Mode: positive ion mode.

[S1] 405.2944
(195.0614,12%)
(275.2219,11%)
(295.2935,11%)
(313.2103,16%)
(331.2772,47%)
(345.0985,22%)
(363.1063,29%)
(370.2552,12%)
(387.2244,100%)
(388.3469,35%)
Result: Tentative composition C23H42NaO4+. This ion alone may not settle the call. Some main peaks are unassigned, so the spectrum may be mixed. Eluted at 25.9 min.

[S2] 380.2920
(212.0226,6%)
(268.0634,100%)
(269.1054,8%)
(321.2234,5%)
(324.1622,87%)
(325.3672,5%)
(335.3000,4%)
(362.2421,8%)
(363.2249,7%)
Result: Ion formula C26H38NO+; adduct and structure open. This scan alone may not settle the call. Some main peaks are unassigned, so the spectrum may be mixed. Eluted at 26.4 min.

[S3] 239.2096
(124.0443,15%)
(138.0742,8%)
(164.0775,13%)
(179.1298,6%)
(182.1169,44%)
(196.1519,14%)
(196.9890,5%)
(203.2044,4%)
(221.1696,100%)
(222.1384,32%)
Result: Ion formula C14H27N2O+; adduct and structure open. This scan alone may not settle the call. Some main peaks are unassigned, so the spectrum may be mixed. Eluted at 26.7 min.

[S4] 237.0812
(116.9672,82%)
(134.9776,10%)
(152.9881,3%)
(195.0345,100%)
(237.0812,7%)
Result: Probably not a sample metabolite as such: calcium adduct ion, CaC8H21O3S+. Eluted at 27.0 min.

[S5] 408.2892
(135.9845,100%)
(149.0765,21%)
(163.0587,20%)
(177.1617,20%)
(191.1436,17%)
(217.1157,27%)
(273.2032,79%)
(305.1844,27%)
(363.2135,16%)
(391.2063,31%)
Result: Ion formula C24H42NO2S+; adduct and structure open. This scan alone may not settle the call. Some main peaks are unassigned, so the spectrum may be mixed. Eluted at 27.1 min.

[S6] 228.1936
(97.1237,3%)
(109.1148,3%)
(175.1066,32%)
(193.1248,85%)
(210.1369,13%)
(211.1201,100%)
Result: Tentative composition C13H26NO2+. This scan alone may not settle the call. Some main peaks are unassigned, so the spectrum may be mixed. Eluted at 27.2 min.

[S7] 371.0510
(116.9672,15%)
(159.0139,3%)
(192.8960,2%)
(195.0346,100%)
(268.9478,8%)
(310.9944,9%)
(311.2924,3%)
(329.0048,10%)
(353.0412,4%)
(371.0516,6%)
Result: Reads as metal adduct ion. Eluted at 27.2 min.

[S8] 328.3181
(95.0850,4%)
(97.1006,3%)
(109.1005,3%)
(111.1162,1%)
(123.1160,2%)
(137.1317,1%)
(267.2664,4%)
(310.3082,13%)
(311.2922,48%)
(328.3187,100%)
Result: [M+H]+ of C20H41NO2; probably NAE 18:0, CCCCCCCCCCCCCCCCCC(=O)NCCO or a near isomer. Class: Organonitrogen compounds. Eluted at 27.2 min.
Ranked candidates for C20H41NO2 [M+H]+: NAE 18:0, CCCCCCCCCCCCCCCCCC(=O)NCCO: 0.70; other: 0.30
Peak assignments: 328.3187: C20H42NO2+ (precursor); 311.2922: C20H39O2+ loss of NH3; 310.3082: C20H40NO+ loss of H2O; 267.2664: C18H35O+ loss of C2H7NO; 123.1160: C9H15+; 109.1005: C8H13+; 97.1006: C7H13+; 95.0850: C7H11+

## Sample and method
Organism or sample type: Mus musculus
Study design: Lipidomics of mouse lungs during normal postnatal development, comparing post-natal day 7, day 14 and adult animals. Lipid fractions from a modified Folch extraction were analysed by LC-MS/MS.
Method: LC-MS/MS lipidomics, HSS T3 column, Velos Orbitrap, positive mode
Strain: C57BL/6J
Material: lung
Project: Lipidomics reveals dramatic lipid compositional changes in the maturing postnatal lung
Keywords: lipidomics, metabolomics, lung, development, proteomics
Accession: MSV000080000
